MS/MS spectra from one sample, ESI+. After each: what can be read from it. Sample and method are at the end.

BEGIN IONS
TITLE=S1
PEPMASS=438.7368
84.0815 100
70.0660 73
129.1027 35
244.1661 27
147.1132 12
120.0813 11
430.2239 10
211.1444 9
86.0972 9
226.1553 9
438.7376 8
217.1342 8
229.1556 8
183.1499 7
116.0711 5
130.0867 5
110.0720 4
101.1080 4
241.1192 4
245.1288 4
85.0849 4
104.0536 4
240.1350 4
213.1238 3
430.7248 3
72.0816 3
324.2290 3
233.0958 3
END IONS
Fragments with one fitting formula: 147.1132 C6H15N2O2+, 130.0867 C6H12NO2+, 129.1027 C6H13N2O+, 120.0813 C8H10N+, 116.0711 C5H10NO2+, 86.0972 C5H12N+, 84.0815 C5H10N+. Commonly read as 84.0815 (lysine or pipecolate immonium), though other structures fit. Elutes at 50 s.

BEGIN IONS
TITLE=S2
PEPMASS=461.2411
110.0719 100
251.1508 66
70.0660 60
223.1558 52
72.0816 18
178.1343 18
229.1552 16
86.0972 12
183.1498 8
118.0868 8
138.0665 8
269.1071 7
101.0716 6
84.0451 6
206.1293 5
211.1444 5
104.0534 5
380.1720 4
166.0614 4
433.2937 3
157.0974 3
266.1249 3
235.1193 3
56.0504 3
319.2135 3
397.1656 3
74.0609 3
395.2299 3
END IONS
Fragments with one fitting formula: 138.0665 C6H8N3O+, 118.0868 C5H12NO2+, 110.0719 C5H8N3+, 101.0716 C4H9N2O+, 86.0972 C5H12N+, 84.0451 C4H6NO+. Commonly read as 110.0719 (histidine immonium), though other structures fit. Elutes at 50 s.

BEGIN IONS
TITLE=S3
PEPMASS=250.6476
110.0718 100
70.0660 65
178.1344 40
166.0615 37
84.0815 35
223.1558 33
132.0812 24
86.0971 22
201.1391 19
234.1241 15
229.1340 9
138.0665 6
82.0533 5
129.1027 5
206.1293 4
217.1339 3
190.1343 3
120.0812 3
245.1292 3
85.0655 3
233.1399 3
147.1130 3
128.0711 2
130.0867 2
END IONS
Unassigned. Elutes at 51 s.

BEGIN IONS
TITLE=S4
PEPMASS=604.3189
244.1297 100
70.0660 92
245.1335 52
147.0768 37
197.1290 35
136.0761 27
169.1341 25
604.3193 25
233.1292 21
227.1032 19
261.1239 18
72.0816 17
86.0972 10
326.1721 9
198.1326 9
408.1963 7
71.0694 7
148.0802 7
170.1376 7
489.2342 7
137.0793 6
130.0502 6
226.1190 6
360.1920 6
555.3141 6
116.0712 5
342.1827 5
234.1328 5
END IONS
Ion formula probably C30H46N5O6S+. This spectrum alone may not be enough to confirm it. Elutes at 52 s.
Peak assignments: 604.3193 C30H46N5O6S+ (precursor); 489.2342 C28H33N4O2S+ (C2H13NO4 lost); 360.1920 C11H30N5O6S+; 326.1721 C15H24N3O5+; 261.1239 C14H17N2O3+; 244.1297 C10H18N3O4+; 233.1292 C13H17N2O2+; 227.1032 C10H15N2O4+; 226.1190 C10H16N3O3+; 197.1290 C10H17N2O2+; 169.1341 C9H17N2O+; 147.0768 C5H11N2O3+; 136.0761 C8H10NO+; 130.0502 C5H8NO3+; 116.0712 C5H10NO2+; 86.0972 C5H12N+; 72.0816 C4H10N+; 70.0660 C4H8N+

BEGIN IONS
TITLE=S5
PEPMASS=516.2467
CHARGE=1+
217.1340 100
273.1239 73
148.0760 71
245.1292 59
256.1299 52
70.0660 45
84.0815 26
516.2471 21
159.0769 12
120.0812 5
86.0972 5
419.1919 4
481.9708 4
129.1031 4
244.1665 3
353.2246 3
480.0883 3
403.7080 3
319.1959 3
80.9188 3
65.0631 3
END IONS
Ion formula probably C25H34N5O7+. Elutes at 52 s.
Peak assignments: 516.2471 C25H34N5O7+ (precursor); 273.1239 C15H17N2O3+; 256.1299 C11H18N3O4+; 245.1292 C14H17N2O2+; 217.1340 C13H17N2O+; 159.0769 C6H11N2O3+; 148.0760 C9H10NO+; 120.0812 C8H10N+; 86.0972 C5H12N+; 84.0815 C5H10N+; 70.0660 C4H8N+

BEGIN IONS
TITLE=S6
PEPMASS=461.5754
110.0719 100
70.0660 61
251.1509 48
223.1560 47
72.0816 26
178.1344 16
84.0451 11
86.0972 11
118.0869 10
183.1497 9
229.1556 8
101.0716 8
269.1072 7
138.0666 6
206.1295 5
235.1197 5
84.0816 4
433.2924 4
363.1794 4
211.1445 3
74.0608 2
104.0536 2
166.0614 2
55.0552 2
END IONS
Fragments with one fitting formula: 138.0666 C6H8N3O+, 118.0869 C5H12NO2+, 110.0719 C5H8N3+, 101.0716 C4H9N2O+, 86.0972 C5H12N+, 84.0451 C4H6NO+. Commonly read as 110.0719 (histidine immonium), though other structures fit. Elutes at 53 s.

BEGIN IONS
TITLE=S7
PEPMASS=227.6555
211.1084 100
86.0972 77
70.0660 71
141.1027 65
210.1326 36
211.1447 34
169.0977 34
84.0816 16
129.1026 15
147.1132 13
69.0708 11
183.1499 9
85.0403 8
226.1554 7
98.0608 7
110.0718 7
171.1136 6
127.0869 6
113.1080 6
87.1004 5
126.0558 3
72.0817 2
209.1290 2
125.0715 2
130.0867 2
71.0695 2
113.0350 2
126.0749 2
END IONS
Unassigned. Elutes at 55 s.

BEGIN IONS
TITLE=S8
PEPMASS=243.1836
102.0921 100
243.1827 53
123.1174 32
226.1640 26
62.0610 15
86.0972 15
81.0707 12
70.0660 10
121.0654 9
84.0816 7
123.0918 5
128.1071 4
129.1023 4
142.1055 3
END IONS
Fragments with one fitting formula: 123.1174 C9H15+, 102.0921 C5H12NO+, 86.0972 C5H12N+, 84.0816 C5H10N+. Commonly read as 86.0972 (leucine or isoleucine immonium), though other structures fit. Elutes at 55 s.

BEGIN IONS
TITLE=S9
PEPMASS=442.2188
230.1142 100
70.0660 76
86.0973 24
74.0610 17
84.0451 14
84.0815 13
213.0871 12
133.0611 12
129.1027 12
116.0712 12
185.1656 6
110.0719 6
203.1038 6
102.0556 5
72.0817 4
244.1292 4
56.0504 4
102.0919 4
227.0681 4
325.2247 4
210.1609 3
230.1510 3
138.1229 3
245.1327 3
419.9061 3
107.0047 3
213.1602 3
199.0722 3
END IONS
Fragments with one fitting formula: 129.1027 C6H13N2O+, 116.0712 C5H10NO2+, 110.0719 C5H8N3+, 102.0556 C4H8NO2+, 86.0973 C5H12N+, 84.0815 C5H10N+, 84.0451 C4H6NO+. Commonly read as 86.0973 (leucine or isoleucine immonium), though other structures fit. Elutes at 55 s.

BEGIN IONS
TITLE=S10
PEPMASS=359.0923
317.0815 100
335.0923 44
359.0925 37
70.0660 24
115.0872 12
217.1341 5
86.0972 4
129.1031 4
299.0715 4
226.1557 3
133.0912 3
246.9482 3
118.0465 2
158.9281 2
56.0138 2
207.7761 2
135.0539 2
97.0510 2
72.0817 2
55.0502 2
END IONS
Mass differences fit C2H2O to 317.0815. Fragments with one fitting formula: 115.0872 C5H11N2O+. Formula candidates: C14H19N2O7S+, score 0.13. Elutes at 55 s.

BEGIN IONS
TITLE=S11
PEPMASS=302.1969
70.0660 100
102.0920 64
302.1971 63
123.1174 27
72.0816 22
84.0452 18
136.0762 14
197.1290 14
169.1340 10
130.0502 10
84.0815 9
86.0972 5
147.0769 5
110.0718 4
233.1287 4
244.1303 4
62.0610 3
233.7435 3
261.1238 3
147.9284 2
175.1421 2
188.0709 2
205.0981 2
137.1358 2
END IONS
Ion formula probably C15H28NO5+. Elutes at 56 s.
Peak assignments: 302.1971 C15H28NO5+ (precursor); 136.0762 C8H10NO+ (C7H18O4 lost); 130.0502 C5H8NO3+ (C10H20O2 lost); 123.1174 C9H15+ (C6H13NO5 lost); 102.0920 C5H12NO+; 86.0972 C5H12N+; 84.0815 C5H10N+; 84.0452 C4H6NO+; 72.0816 C4H10N+; 70.0660 C4H8N+

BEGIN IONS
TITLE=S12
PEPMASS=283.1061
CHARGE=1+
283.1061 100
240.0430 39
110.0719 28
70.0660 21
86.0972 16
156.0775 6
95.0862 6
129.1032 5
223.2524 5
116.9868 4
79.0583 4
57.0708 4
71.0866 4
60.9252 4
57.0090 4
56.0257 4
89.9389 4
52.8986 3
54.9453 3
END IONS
Composition C14H16N2NaO3+; not identified further. This ion alone may not settle the call. Elutes at 57 s.

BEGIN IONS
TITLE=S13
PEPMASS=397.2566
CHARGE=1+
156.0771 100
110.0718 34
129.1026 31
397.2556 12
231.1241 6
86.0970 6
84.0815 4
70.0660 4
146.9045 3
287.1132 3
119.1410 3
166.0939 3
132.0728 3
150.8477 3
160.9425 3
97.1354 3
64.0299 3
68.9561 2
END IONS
Tentatively CC(C)CC(NC(=O)C(N)CCCCN)C(=O)NC(Cc1cnc[nH]1)C(=O)O or a related isomer (C18H32N6O4, [M+H]+). Elutes at 59 s.
Peak assignments: 397.2556 C18H33N6O4+ (precursor); 156.0771 C6H10N3O2+; 129.1026 C6H13N2O+; 110.0718 C5H8N3+; 86.0970 C5H12N+; 84.0815 C5H10N+
Structure candidates for C18H32N6O4 [M+H]+, most likely first: CC(C)CC(NC(=O)C(N)CCCCN)C(=O)NC(Cc1cnc[nH]1)C(=O)O: 0.14; CCC(C)C(NC(=O)C(N)CCCCN)C(=O)NC(Cc1cnc[nH]1)C(=O)O: 0.12; other: 0.74

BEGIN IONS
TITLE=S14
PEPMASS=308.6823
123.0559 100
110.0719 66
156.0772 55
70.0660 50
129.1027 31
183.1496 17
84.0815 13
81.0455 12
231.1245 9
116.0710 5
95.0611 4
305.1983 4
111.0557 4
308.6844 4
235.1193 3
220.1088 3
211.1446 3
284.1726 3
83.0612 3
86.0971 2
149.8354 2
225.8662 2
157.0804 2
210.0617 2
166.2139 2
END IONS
Fragments with one fitting formula: 84.0815 C5H10N+, 81.0455 C4H5N2+. Elutes at 60 s.

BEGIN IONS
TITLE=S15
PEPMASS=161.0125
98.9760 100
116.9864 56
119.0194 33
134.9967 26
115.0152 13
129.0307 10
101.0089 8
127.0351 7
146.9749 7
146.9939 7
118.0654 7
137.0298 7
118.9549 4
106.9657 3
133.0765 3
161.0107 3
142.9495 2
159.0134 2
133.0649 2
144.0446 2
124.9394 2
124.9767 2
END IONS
Likely magnesium adduct ion: MgC4H9O3S+. Elutes at 60 s.

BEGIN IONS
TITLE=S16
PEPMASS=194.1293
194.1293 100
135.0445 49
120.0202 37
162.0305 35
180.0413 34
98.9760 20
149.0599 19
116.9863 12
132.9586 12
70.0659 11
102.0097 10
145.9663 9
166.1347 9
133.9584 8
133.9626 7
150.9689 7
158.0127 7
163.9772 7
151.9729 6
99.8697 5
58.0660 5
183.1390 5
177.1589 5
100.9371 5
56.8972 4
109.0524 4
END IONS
Ion formula probably C10H16N3O+. A better scan would help confirm this. Elutes at 80 s.

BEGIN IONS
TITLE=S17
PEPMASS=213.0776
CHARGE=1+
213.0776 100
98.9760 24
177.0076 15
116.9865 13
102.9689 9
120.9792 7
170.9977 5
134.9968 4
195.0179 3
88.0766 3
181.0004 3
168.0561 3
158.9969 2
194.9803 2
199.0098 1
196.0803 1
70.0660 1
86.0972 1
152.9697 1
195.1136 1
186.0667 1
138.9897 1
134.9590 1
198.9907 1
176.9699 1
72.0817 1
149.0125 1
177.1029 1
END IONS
Mass differences fit CH3NO to 168.0561. Fragments with one fitting formula: 168.0561 C10H6N3+, 86.0972 C5H12N+. Elutes at 80 s.

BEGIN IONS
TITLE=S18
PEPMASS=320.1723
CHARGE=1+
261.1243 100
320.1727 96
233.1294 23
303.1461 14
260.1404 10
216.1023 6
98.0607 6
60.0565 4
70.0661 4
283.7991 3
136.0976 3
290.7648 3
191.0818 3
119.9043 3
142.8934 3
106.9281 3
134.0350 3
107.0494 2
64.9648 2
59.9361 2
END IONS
Tentatively N=C(N)NCCCC1NC(=O)C(Cc2ccc(O)cc2)NC1=O or a related isomer (C15H21N5O3, [M+H]+). Elutes at 89 s.
Peak assignments: 320.1727 C15H22N5O3+ (precursor); 303.1461 C15H19N4O3+ (NH3 lost); 261.1243 C14H17N2O3+ (CH5N3 lost); 260.1404 C14H18N3O2+ (CH4N2O lost); 233.1294 C13H17N2O2+ (C2H5N3O lost); 216.1023 C13H14NO2+ (C2H8N4O lost); 98.0607 C5H8NO+
Structure candidates for C15H21N5O3 [M+H]+, most likely first: N=C(N)NCCCC1NC(=O)C(Cc2ccc(O)cc2)NC1=O: 0.62; other: 0.38

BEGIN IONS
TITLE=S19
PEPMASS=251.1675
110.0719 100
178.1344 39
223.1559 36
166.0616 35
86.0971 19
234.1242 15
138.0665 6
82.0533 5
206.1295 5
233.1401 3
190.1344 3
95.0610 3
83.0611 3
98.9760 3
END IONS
Unknown. Elutes at 94 s.

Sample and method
Organism or sample type: Yokenella regensburgei
Instrument: Q Exactive
Preparation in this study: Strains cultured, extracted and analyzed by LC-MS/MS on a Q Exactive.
Strain: BAC068
Dataset: Tiny Earth JGI strains Batch 1
Accession: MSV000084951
